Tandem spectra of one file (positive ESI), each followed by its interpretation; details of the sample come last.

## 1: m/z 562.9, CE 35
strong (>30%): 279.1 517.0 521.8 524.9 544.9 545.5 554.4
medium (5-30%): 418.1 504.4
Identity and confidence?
Reads as inorganic or metal-containing ion. RT 44.4 min.

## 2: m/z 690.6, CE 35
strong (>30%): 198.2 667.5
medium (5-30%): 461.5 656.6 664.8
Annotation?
Reads as inorganic or metal-containing ion. RT 46.7 min.

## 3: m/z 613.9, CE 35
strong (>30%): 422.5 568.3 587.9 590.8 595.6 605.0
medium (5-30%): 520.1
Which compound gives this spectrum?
Reads as inorganic or metal-containing ion. The spectrum may be mixed. RT 48.2 min.

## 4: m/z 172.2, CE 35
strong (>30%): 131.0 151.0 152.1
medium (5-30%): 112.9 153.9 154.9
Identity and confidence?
Ion formula probably C10H22NO+. The spectrum may be mixed. RT 44.0 min.

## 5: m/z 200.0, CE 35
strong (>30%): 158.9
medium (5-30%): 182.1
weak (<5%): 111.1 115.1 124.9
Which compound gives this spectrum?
Reads as inorganic or metal-containing ion. RT 45.3 min.

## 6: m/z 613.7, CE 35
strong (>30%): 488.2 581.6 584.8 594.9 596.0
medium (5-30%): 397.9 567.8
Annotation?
Reads as inorganic or metal-containing ion. The spectrum may be mixed. RT 43.2 min.

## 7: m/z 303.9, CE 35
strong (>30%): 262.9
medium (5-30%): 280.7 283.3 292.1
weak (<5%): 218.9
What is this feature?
Reads as inorganic or metal-containing ion. RT 46.9 min.

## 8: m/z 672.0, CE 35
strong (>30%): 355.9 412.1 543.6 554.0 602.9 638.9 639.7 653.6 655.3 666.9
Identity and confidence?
Reads as inorganic or metal-containing ion. RT 47.5 min.

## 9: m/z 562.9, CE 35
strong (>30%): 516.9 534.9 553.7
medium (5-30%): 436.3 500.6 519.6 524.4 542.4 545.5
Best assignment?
Reads as inorganic or metal-containing ion. RT 43.3 min.

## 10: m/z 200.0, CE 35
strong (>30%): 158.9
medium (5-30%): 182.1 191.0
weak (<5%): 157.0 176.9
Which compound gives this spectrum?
Reads as inorganic or metal-containing ion. RT 48.0 min.

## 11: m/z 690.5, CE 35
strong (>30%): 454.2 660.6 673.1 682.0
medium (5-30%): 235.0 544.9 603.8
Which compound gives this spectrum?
Reads as inorganic or metal-containing ion. The spectrum may be mixed. RT 43.0 min.

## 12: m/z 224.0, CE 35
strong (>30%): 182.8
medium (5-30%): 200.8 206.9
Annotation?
Reads as inorganic or metal-containing ion. The spectrum may be mixed. RT 44.6 min.

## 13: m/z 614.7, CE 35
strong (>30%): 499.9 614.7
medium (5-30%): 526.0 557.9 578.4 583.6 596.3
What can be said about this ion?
Reads as inorganic or metal-containing ion. RT 44.3 min.

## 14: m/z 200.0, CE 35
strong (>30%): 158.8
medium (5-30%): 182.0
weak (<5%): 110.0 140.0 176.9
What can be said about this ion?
Reads as inorganic or metal-containing ion. The spectrum may be mixed. RT 45.9 min.

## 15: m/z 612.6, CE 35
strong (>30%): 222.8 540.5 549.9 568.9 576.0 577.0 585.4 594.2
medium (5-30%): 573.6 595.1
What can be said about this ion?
Reads as inorganic or metal-containing ion. RT 44.7 min.

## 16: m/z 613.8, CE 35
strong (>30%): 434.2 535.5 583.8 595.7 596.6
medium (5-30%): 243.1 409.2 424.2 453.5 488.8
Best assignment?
Reads as inorganic or metal-containing ion. RT 43.2 min.

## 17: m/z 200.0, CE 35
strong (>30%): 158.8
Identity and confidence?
Reads as inorganic or metal-containing ion. The spectrum may be mixed. RT 46.7 min.

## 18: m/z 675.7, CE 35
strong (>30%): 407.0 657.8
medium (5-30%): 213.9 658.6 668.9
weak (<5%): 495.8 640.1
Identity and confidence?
Reads as inorganic or metal-containing ion. RT 42.5 min.

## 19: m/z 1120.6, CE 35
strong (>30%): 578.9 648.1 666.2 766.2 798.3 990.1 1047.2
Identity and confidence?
Ion formula probably C54H90NO23+. RT 44.8 min.

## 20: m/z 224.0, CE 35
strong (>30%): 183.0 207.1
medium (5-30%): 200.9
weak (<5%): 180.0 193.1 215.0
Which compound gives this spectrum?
Reads as inorganic or metal-containing ion. RT 45.5 min.

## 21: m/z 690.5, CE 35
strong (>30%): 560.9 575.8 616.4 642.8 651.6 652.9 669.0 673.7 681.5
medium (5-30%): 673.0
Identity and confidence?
Reads as inorganic or metal-containing ion. RT 45.9 min.

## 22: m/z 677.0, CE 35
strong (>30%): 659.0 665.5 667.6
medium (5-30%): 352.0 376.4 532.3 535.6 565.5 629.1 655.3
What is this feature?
Reads as inorganic or metal-containing ion. RT 43.8 min.

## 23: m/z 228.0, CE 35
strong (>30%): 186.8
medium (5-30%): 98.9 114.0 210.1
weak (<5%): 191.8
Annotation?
Reads as inorganic or metal-containing ion. RT 42.7 min.

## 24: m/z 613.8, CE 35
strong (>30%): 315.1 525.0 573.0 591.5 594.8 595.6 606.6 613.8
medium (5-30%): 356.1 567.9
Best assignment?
Reads as inorganic or metal-containing ion. The spectrum may be mixed. RT 45.7 min.

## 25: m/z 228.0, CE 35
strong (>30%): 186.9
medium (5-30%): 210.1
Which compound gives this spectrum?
Reads as inorganic or metal-containing ion. RT 44.6 min.

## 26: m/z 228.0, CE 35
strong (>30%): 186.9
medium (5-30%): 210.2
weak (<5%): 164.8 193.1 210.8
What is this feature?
Reads as inorganic or metal-containing ion. RT 43.7 min.

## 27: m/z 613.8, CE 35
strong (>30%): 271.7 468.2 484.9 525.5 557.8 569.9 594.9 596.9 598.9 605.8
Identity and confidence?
Reads as inorganic or metal-containing ion. RT 43.6 min.

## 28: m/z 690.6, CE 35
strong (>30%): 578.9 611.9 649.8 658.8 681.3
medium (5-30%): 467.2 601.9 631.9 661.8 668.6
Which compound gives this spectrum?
Reads as inorganic or metal-containing ion. RT 42.6 min.

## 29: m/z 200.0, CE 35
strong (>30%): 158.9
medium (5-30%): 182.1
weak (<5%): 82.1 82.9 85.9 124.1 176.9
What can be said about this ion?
Reads as inorganic or metal-containing ion. RT 43.9 min.

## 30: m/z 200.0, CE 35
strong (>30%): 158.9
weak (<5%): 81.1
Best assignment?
Reads as inorganic or metal-containing ion. RT 43.0 min.

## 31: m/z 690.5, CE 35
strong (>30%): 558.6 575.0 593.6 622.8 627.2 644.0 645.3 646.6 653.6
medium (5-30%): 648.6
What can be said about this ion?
Reads as inorganic or metal-containing ion. RT 47.5 min.

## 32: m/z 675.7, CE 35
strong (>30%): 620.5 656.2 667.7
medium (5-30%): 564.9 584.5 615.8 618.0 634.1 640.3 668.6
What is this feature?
Reads as inorganic or metal-containing ion. RT 43.1 min.

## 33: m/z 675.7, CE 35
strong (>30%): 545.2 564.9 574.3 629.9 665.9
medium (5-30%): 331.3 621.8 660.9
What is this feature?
Reads as inorganic or metal-containing ion. RT 47.4 min.

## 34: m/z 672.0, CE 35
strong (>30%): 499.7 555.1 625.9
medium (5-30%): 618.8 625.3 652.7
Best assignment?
Reads as inorganic or metal-containing ion. RT 43.3 min.

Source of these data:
Acquired on: LTQ-FT (Thermo Fisher Scientific)
Sample metadata: a blank or control run
Data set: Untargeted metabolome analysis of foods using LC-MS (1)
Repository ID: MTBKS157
